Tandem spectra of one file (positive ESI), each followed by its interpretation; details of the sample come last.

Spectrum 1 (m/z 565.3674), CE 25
280.1555 7 C15H22NO4+
351.2297 13
435.3032 19
547.3576 16 C29H52N2NaO4S+
565.3671 999 precursor
Annotation?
Ion C29H54N2NaO5S+, likely [M+Na]+ of C29H54N2O5S; structure open. This ion alone may not settle the call. It comes off at 3.9 min.

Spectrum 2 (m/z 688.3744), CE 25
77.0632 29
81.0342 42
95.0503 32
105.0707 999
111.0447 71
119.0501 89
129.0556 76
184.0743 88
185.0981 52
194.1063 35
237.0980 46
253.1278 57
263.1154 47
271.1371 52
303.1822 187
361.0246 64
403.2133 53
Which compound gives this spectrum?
By mass alone: 129.0556 C6H9O3+, 111.0447 C6H7O2+, 105.0707 C8H9+. It comes off at 3.9 min.

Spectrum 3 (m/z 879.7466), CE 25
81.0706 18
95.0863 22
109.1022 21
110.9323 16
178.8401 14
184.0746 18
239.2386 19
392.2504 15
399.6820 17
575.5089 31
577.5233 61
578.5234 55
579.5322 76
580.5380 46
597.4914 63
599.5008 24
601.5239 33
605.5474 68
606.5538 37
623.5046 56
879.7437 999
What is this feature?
By mass alone: 109.1022 C8H13+, 95.0863 C7H11+, 81.0706 C6H9+. It comes off at 4.0 min.

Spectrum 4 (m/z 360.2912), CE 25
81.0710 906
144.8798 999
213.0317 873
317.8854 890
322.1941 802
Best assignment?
Best ion formula, uncertain: C23H38NO2+. Some main peaks are unassigned, so the spectrum may be mixed. It comes off at 4.1 min.

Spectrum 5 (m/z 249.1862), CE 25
81.0709 171 C6H9+
91.0553 83 C7H7+
93.0712 130 C7H9+
95.0867 158 C7H11+
105.0708 73 C8H9+
107.0864 137 C8H11+
109.1017 146 C8H13+
119.0864 220 C9H11+
121.1020 139
123.0807 107 C8H11O+
133.1019 164 C10H13+
135.0819 71 C9H11O+
135.1181 102 C10H15+
137.0959 116
141.1283 87 C9H17O+
147.1172 122 C11H15+
149.1333 100 C11H17+
161.0967 175 C11H13O+
161.1344 71 C12H17+
189.1646 93 C14H21+
203.1797 280
213.1137 72
213.1657 78 C16H21+
221.1900 334
231.1398 91
231.1758 150 C16H23O+
231.2112 206
249.1863 999 precursor
Best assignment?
The ion is C16H25O2+. It comes off at 4.2 min.

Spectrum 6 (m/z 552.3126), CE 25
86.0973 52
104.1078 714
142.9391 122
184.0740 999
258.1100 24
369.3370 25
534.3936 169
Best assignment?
By mass alone: 104.1078 C5H14NO+, 86.0973 C5H12N+. Commonly read as 104.1078 (choline), though other structures fit. The spectrum may be mixed. It comes off at 4.2 min.

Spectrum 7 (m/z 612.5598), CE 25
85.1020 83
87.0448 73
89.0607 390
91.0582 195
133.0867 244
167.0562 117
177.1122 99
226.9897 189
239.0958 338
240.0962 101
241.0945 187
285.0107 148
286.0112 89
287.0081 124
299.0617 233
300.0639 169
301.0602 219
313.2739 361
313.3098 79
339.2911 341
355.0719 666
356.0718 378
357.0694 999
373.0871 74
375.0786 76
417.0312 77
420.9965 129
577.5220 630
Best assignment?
The ion is C37H74NO5+. Some main peaks are unassigned, so the spectrum may be mixed. The spectrum may be mixed. It comes off at 4.3 min.

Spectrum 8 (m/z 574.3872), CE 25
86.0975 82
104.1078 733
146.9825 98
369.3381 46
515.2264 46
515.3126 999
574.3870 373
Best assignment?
Ion C28H58NNaO7P+, likely [M+Na]+ of C28H58NO7P; structure open. It comes off at 4.3 min.

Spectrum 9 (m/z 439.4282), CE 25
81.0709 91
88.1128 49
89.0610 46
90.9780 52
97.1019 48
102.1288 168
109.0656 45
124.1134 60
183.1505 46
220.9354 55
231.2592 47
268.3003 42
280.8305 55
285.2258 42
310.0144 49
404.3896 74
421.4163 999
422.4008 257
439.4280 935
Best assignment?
The ion is C27H55N2O2+. This scan alone may not settle the call. It comes off at 4.3 min.

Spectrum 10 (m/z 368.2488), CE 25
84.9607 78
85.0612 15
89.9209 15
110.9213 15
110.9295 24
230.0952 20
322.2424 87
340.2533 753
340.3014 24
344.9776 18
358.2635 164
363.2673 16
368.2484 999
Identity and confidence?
Formula candidates: C19H35N3O2P+ (score 0.42, explains 38%). It comes off at 4.4 min.

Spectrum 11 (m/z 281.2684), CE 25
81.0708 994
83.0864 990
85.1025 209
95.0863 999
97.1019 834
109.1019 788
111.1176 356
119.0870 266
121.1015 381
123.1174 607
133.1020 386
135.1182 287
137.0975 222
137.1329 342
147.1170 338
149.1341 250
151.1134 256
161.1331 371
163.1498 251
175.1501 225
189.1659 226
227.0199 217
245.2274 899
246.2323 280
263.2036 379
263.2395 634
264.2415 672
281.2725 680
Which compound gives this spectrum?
The ion is C18H34NO+. What was isolated is the M+1 isotope of that ion. The spectrum may be mixed. It comes off at 4.4 min.

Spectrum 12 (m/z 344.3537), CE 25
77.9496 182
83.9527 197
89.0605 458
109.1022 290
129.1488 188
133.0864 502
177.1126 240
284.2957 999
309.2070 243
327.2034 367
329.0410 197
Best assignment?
The ion is C21H46NO2+. Some main peaks are unassigned, so the spectrum may be mixed. It comes off at 4.4 min.

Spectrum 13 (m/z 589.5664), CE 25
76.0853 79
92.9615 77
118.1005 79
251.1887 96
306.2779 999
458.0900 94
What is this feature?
The ion is C36H74N2NaO2+. This ion alone may not settle the call. It comes off at 4.5 min.

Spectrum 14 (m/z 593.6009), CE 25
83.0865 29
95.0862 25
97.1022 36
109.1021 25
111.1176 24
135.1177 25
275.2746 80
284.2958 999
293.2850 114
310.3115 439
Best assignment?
Best ion formula, uncertain: C38H77N2O2+. It comes off at 4.5 min.

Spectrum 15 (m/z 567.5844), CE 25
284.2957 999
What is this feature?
The ion is C36H75N2O2+. This scan alone may not settle the call. It comes off at 4.5 min.

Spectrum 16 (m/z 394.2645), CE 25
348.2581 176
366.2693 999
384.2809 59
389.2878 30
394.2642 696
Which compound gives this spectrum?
Formula candidates: C19H40NO5S+ (score 0.81, explains 70%). Top candidate: [M+H]+ of C19H39NO5S. If C19H40NO5S+: assigned ions: 366.2693 C18H40NO4S+, 348.2581 C18H38NO3S+. It comes off at 4.6 min.

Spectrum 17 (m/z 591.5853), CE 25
81.0708 104 C6H9+
83.0864 104 C6H11+
90.9773 56
95.0862 129 C7H11+
97.1020 137 C7H13+
100.0768 68 C5H10NO+
102.9048 48
109.1020 108 C8H13+
111.1178 187 C8H15+
114.0922 71 C6H12NO+
123.1182 65 C9H15+
125.0967 60 C8H13O+
128.1076 70 C7H14NO+
135.1174 128 C10H15+
147.8401 50
149.1333 103 C11H17+
168.0349 56
226.7650 167
244.0956 49
247.2430 207
265.2528 240
275.2744 174
282.2801 999
293.2856 234 C20H37O+
310.3120 892 C20H40NO+
475.4659 49 C31H59N2O+
Which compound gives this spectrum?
Best ion formula, uncertain: C38H75N2O2+. It comes off at 4.6 min.

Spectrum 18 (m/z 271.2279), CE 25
81.0708 602 C6H9+
83.0864 461 C6H11+
95.0863 883 C7H11+
97.1020 630 C7H13+
99.0813 204 C6H11O+
109.1020 524 C8H13+
111.1178 369 C8H15+
113.0968 289 C7H13O+
119.0864 294 C9H11+
121.1019 265
123.1179 376 C9H15+
127.1125 260 C8H15O+
133.1018 459 C10H13+
135.1176 297 C10H15+
147.1177 543 C11H15+
151.1128 263
151.1485 213 C11H19+
161.1335 291
165.1283 358
207.2125 292 C15H27+
217.1958 890
225.2231 349 C15H29O+
226.8913 263
229.1444 999
235.2059 564
247.9052 204
265.9159 214
271.2285 445 precursor
Identity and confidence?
The ion is C16H31O3+. It comes off at 4.6 min.

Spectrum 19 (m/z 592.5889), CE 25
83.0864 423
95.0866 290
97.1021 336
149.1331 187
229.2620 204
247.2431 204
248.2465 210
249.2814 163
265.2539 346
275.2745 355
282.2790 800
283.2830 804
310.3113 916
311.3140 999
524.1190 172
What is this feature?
By mass alone: 149.1331 C11H17+, 97.1021 C7H13+, 95.0866 C7H11+, 83.0864 C6H11+. It comes off at 4.6 min.

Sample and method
Acquired on: Thermo Q Exactive Plus Orbitrap
Sample: method: positive mode, reversed phase C18; run type: pooled QC; material: Liver; chromatography: Reversed phase; ACQUITY UPLC CSH C18 (100 x 2.1mm,1.7um)
Dataset: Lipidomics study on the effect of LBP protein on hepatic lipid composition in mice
